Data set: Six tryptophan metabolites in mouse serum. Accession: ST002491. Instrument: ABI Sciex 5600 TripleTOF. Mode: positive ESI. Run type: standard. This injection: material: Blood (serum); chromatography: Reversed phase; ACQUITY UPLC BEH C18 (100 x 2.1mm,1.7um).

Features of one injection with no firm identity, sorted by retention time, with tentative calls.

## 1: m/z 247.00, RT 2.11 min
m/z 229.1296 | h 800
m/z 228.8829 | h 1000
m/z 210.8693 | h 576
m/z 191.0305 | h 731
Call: Reads as inorganic or metal-containing ion. A better scan would help confirm this.

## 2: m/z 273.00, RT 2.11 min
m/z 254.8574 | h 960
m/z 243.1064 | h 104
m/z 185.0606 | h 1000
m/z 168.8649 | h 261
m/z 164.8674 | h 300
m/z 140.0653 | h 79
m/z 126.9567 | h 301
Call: Reads as inorganic or metal-containing ion. A better scan would help confirm this.

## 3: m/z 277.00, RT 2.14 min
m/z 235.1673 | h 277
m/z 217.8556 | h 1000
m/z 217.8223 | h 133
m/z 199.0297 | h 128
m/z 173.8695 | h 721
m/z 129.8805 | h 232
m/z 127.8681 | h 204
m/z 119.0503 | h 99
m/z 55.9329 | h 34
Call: Reads as inorganic or metal-containing ion. A better scan would help confirm this.

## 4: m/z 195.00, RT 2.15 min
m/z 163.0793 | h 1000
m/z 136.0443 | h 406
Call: Reads as inorganic or metal-containing ion. A better scan would help confirm this.

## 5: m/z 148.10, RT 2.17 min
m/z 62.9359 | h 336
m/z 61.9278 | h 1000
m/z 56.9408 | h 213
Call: Reads as inorganic or metal-containing ion. A better scan would help confirm this.

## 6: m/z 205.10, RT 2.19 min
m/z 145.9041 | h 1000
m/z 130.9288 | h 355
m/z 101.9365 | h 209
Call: Reads as inorganic or metal-containing ion. A better scan would help confirm this.

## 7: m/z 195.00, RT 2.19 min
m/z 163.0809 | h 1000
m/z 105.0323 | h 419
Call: Reads as inorganic or metal-containing ion. A better scan would help confirm this.

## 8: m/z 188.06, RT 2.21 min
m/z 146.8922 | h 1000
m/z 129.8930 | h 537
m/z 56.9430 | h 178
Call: Reads as inorganic or metal-containing ion.

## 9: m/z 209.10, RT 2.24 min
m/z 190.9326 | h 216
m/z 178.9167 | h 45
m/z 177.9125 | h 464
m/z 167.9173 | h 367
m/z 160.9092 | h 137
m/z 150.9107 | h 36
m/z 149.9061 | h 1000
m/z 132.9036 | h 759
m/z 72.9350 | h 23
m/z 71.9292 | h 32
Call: Reads as inorganic or metal-containing ion.

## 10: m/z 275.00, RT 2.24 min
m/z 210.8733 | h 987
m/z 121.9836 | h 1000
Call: Reads as inorganic or metal-containing ion. A better scan would help confirm this.

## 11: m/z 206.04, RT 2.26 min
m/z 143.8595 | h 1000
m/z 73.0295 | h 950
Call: Reads as inorganic or metal-containing ion. A better scan would help confirm this.

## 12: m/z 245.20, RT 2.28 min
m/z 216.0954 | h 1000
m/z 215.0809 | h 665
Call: Reads as inorganic or metal-containing ion. A better scan would help confirm this.

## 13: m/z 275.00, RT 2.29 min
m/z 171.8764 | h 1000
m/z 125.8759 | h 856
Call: Reads as inorganic or metal-containing ion. A better scan would help confirm this.

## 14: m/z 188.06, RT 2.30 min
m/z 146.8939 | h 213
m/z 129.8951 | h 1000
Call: Reads as inorganic or metal-containing ion. A better scan would help confirm this.

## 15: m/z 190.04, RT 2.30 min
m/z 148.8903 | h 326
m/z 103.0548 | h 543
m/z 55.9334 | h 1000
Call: Reads as inorganic or metal-containing ion. A better scan would help confirm this.

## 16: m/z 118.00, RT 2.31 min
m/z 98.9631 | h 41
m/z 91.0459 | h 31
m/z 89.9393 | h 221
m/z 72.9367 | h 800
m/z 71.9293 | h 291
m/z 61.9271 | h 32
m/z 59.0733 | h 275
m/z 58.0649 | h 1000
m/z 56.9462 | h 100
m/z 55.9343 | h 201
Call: Reads as inorganic or metal-containing ion.

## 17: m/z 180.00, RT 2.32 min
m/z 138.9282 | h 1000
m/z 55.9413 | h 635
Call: Reads as inorganic or metal-containing ion. A better scan would help confirm this.

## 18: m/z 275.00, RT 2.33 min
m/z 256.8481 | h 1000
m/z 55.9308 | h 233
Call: Reads as inorganic or metal-containing ion. A better scan would help confirm this.

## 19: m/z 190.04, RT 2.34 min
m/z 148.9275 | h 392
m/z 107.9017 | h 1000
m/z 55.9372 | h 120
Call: Reads as inorganic or metal-containing ion. A better scan would help confirm this.

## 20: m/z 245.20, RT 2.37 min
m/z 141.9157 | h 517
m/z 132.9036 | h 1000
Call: Reads as inorganic or metal-containing ion. A better scan would help confirm this.

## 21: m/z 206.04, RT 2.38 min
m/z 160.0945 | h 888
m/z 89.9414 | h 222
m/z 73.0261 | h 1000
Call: Reads as inorganic or metal-containing ion. A better scan would help confirm this.

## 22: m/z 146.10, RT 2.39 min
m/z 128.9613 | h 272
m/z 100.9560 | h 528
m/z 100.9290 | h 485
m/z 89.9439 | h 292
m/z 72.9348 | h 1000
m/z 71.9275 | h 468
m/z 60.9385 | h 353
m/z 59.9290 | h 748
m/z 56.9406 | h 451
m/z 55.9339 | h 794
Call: Reads as inorganic or metal-containing ion.

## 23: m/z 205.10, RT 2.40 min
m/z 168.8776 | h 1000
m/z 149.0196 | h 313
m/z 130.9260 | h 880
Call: Reads as inorganic or metal-containing ion. A better scan would help confirm this.

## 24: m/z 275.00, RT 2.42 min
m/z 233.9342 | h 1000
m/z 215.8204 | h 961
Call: Reads as inorganic or metal-containing ion. A better scan would help confirm this.

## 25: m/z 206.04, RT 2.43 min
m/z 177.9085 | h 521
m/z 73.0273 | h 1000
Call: Reads as inorganic or metal-containing ion. A better scan would help confirm this.

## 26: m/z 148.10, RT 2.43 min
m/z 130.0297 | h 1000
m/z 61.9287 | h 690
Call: Reads as inorganic or metal-containing ion. A better scan would help confirm this.

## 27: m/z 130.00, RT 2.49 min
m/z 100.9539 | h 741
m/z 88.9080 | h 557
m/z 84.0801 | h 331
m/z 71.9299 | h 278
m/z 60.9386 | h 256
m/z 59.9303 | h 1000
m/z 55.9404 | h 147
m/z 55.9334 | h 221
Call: Reads as inorganic or metal-containing ion.

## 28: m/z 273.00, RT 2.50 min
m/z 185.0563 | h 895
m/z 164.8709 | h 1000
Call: Reads as inorganic or metal-containing ion. A better scan would help confirm this.

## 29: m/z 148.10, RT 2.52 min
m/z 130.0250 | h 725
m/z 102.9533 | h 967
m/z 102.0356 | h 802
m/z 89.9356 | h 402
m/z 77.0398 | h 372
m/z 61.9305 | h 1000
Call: Reads as inorganic or metal-containing ion. A better scan would help confirm this.

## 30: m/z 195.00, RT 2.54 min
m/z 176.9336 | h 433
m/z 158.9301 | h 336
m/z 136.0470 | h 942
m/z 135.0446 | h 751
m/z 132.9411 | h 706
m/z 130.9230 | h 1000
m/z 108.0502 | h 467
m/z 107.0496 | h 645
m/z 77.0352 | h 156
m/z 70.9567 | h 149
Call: Reads as inorganic or metal-containing ion. A better scan would help confirm this.

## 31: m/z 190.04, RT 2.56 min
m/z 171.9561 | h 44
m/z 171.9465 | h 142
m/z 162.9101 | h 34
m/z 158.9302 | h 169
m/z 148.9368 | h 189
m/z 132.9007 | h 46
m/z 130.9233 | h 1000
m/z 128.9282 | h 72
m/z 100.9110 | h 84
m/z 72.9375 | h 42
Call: Reads as inorganic or metal-containing ion.

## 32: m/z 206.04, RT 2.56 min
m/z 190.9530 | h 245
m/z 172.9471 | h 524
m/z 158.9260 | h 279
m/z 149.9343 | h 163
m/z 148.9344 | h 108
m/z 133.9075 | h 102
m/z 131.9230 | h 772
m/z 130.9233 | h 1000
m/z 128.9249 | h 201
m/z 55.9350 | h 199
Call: Reads as inorganic or metal-containing ion.

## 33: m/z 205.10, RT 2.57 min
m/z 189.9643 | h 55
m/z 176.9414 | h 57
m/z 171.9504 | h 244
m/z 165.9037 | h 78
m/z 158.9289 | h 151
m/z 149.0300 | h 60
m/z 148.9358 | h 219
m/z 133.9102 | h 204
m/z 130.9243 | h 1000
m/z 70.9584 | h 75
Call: Reads as inorganic or metal-containing ion. The spectrum may be mixed.

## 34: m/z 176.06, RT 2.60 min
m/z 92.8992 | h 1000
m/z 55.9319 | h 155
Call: Reads as inorganic or metal-containing ion. A better scan would help confirm this.
